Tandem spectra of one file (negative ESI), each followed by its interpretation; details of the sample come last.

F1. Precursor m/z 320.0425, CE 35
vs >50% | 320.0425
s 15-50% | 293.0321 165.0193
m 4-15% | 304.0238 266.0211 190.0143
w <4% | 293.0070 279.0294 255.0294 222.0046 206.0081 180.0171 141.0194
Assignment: Neutral losses: HCN to 293.0321. RT 2.2 min.

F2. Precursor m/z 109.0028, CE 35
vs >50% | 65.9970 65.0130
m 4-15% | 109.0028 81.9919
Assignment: Neutral losses: HNCO to 65.9970, CO2 to 65.0130. RT 1.8 min.

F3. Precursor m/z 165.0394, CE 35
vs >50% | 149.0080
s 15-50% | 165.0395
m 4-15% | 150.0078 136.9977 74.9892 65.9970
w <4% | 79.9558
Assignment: Ranked ion formulas (unconfirmed): C9H9OS- 0.20. RT 1.8 min.

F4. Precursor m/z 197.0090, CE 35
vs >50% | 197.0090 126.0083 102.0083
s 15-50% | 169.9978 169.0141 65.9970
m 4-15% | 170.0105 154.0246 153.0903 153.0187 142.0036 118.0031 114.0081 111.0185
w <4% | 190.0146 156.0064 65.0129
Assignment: Neutral losses: HCN to 169.9978, CO to 169.0141. RT 0.8 min.

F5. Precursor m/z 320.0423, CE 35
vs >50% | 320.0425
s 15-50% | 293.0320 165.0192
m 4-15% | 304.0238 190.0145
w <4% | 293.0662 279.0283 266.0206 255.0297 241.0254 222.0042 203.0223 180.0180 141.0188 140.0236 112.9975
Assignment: Neutral losses: HCN to 293.0320. RT 1.6 min.

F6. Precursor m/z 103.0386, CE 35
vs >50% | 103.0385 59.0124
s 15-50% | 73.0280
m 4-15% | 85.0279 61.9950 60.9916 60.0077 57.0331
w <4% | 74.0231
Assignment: Neutral losses: CH2O to 73.0280, C3H6 to 60.9916, CH2O2 to 57.0331. RT 1.5 min.

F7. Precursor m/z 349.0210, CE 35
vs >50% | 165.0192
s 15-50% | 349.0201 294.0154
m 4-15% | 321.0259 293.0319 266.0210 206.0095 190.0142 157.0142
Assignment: Ranked ion formulas (unconfirmed): C9H10N4O9P- 0.13. RT 1.7 min.

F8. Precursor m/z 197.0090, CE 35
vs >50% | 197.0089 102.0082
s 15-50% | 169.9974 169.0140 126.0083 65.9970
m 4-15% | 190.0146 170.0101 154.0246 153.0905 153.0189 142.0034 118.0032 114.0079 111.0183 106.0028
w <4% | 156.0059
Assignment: Neutral losses: HCN to 169.9974, CO to 169.0140. RT 0.4 min.

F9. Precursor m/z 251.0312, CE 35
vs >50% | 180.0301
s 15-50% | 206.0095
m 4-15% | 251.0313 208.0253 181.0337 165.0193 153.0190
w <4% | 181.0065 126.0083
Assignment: Ranked ion formulas (unconfirmed): C10H7N2O6- 0.68. Under C10H7N2O6-: assigned ions: 208.0253 C9H6NO5-, 180.0301 C8H6NO4-, 165.0193 C8H5O4-. Neutral losses: CH3NO to 206.0095. RT 1.5 min.

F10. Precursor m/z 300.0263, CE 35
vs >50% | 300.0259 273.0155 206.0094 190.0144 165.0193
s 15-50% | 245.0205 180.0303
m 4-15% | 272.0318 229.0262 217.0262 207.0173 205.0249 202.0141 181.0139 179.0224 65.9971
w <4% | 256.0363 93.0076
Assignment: Neutral losses: HCN to 273.0155, CO to 272.0318. RT 2.2 min.

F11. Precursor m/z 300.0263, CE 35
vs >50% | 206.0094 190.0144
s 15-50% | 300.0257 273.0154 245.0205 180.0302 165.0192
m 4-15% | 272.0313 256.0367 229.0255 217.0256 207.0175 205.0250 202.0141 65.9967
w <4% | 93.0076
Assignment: Neutral losses: HCN to 273.0154, CO to 272.0313. RT 1.0 min.

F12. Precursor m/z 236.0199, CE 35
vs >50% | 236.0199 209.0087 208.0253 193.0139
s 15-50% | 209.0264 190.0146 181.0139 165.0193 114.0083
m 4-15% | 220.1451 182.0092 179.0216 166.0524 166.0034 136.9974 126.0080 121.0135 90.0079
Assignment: Ranked ion formulas (unconfirmed): C11H7FNO2S- 0.55. Under C11H7FNO2S-: assigned ions: 209.0087 C10H6FO2S-, 208.0253 C10H7FNOS-, 193.0139 C10H6FOS-, 190.0146 C10H5FNS-, 181.0139 C9H6FOS-, 165.0193 C9H6FS-. Neutral losses: HCN to 209.0087, CO to 208.0253, HNCO to 193.0139, CH2O2 to 190.0146. RT 1.4 min.

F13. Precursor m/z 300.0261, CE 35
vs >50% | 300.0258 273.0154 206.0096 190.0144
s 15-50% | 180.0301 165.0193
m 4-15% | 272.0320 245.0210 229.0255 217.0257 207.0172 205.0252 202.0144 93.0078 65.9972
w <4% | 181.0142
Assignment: Neutral losses: HCN to 273.0154, CO to 272.0320. RT 0.4 min.

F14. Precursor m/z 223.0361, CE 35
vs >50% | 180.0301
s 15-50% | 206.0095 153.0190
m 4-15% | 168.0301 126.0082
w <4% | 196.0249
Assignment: Neutral losses: NH3 to 206.0095, HNCO to 180.0301. RT 1.7 min.

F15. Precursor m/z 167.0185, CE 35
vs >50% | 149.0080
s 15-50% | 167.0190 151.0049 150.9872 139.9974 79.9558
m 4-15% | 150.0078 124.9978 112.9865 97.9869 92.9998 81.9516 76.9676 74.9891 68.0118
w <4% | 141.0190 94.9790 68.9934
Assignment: Ranked ion formulas (unconfirmed): C8H7O2S- 0.18. Neutral losses: H2O to 149.0080, 3 H2O to 112.9865. RT 2.0 min.

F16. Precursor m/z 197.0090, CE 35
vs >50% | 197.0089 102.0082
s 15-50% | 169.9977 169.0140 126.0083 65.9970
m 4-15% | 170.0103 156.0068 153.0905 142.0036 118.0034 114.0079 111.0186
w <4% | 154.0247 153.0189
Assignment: Neutral losses: HCN to 169.9977, CO to 169.0140. RT 1.9 min.

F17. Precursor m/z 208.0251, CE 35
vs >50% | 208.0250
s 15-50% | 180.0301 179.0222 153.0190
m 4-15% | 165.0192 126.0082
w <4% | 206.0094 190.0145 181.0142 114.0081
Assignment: Neutral losses: HCN to 181.0142, CO to 180.0301, HNCO to 165.0192. RT 2.0 min.

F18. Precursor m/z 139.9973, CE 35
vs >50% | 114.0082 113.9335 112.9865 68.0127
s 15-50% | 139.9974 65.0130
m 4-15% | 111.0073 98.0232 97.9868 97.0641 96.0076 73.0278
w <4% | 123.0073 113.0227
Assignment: Reads as magnesium adduct ion (MgC5H3NONa-). RT 0.4 min.

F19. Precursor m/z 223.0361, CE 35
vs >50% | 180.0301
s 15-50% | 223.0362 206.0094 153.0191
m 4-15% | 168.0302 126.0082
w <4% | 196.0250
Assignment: Neutral losses: NH3 to 206.0094, HNCO to 180.0301. RT 0.9 min.

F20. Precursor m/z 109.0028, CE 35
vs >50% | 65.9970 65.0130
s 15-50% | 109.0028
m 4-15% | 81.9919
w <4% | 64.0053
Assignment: Neutral losses: HNCO to 65.9970, CO2 to 65.0130. RT 2.2 min.

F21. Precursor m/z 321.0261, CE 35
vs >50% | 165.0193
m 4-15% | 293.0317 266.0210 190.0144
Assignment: Ranked ion formulas (unconfirmed): C8H10N4O8P- 0.28. Neutral losses: CO to 293.0317. RT 1.1 min.

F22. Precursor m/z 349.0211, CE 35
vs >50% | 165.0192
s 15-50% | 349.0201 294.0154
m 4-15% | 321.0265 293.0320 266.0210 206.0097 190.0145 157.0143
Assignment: Ranked ion formulas (unconfirmed): C9H10N4O9P- 0.10. Neutral losses: CO to 321.0265. RT 0.9 min.

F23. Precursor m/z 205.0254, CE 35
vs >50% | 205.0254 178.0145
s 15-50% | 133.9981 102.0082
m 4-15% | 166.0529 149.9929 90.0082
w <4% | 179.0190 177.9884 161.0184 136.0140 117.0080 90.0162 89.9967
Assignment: The ion at 102.0082 would be the monomer if this is a proton-bound dimer. Ranked ion formulas (unconfirmed): C9H5N2O4- 0.27. Neutral losses: HCN to 178.0145. RT 1.9 min.

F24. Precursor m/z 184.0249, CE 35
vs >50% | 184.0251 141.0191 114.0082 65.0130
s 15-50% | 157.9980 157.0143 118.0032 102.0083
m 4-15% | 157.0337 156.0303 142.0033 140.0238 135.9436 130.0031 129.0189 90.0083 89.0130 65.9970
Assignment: Neutral losses: HCN to 157.0143, HNCO to 141.0191. RT 1.0 min.

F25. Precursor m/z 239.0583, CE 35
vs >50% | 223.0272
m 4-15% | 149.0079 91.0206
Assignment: Ranked ion formulas (unconfirmed): C12H15OS2- 0.32; C11H11O6- 0.22. RT 1.7 min.

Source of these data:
Sample metadata: a blank or control run
